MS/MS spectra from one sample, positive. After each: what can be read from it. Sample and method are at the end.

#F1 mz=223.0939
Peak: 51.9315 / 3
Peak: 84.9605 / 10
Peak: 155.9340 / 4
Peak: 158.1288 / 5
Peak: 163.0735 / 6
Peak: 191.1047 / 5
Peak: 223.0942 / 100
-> Best ion formula, uncertain: C10H16NaO4+. A better scan would help confirm this.

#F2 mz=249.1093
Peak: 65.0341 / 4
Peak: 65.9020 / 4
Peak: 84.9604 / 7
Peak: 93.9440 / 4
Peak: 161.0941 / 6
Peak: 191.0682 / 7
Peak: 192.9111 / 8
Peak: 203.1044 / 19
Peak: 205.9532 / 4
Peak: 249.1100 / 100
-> Ion formula C12H18NaO4+; adduct and structure open. This ion alone may not settle the call.

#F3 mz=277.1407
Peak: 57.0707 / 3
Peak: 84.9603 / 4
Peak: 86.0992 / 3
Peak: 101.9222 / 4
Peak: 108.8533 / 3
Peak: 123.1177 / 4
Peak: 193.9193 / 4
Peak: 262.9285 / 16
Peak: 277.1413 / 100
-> Low-mass fragments fit 123.1177 C9H15+, 57.0707 C4H9+.

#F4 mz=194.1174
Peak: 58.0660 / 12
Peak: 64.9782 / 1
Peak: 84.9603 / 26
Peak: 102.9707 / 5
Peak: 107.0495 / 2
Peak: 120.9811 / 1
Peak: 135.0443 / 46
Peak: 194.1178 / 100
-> [M]+ of C11H16NO2; best candidate, uncertain: (4-carboxyphenyl)methyl-trimethylazanium, C[N+](C)(C)Cc1ccc(C(=O)O)cc1.
Fragment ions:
58.0660: C3H8N+
107.0495: C7H7O+
135.0443: C8H7O2+
194.1178: precursor
Possible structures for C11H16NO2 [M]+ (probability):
0.53 (4-carboxyphenyl)methyl-trimethylazanium, C[N+](C)(C)Cc1ccc(C(=O)O)cc1
0.05 (3-carboxyphenyl)methyl-trimethylazanium, C[N+](C)(C)Cc1cccc(C(=O)O)c1
0.42 none of these

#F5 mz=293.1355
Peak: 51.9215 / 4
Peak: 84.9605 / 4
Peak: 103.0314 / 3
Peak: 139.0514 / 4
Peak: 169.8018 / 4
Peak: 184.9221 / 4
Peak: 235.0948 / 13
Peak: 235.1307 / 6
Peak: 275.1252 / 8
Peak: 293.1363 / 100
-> Best ion formula, uncertain: C14H22NaO5+.

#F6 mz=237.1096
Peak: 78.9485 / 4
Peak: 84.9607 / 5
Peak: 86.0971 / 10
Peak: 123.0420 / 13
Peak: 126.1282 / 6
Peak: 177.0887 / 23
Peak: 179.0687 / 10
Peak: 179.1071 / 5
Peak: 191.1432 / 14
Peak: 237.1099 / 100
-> Neutral losses: C2H4O2 to 177.0887.

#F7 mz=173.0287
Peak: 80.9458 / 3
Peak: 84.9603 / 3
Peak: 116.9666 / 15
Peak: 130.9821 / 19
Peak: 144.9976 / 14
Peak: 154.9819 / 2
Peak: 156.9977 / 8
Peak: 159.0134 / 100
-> Likely magnesium adduct ion: MgC4H6N4ONa+.

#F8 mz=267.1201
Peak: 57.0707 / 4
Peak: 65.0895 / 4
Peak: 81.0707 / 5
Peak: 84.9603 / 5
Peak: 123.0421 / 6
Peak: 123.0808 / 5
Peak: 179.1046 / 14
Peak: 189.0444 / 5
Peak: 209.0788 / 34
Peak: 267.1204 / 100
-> Likely formula C12H20O5 ([M+Na]+, ion C12H20NaO5+).
Fragment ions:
57.0707: C4H9+
81.0707: C6H9+
123.0421: C5H8NaO2+
123.0808: C8H11O+
179.1046: C9H16NaO2+
209.0788: C9H14NaO4+
267.1204: precursor

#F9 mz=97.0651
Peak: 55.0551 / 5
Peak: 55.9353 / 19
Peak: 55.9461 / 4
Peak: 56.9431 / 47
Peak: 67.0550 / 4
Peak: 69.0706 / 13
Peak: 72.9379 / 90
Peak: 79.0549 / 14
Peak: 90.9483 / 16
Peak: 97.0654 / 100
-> Best ion formula, uncertain: C6H9O+. The call may need more than this one scan. Some main peaks are unassigned, so the spectrum may be mixed.

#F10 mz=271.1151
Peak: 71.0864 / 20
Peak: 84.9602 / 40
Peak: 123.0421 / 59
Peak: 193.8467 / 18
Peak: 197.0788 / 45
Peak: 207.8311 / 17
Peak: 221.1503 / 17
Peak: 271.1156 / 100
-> Best ion formula, uncertain: C11H20NaO6+.
Fragment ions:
71.0864: C5H11+
123.0421: C5H8NaO2+
197.0788: C8H14NaO4+
271.1156: precursor

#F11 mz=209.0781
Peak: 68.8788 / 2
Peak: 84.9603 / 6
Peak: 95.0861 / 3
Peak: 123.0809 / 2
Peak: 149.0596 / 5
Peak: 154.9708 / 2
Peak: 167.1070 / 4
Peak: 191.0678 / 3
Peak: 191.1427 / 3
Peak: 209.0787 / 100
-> Best ion formula, uncertain: C9H14NaO4+. A better scan would help confirm this.

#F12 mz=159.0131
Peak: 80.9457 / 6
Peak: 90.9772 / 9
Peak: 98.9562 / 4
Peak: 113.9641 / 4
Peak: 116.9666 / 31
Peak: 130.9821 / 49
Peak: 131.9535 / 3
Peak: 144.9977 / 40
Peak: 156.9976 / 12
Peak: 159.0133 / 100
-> Likely inorganic or metal-containing ion.

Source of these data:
Mass spectrometer: Q Exactive
Preparation in this study: Chemical standards in a 96-well plate analysed by LC-MS/MS on a Q Exactive, positive mode.
Sample: material: chemical standard; method: positive mode, Q Exactive; run type: standard
Title: MSMS-Chooser - GNPS00004
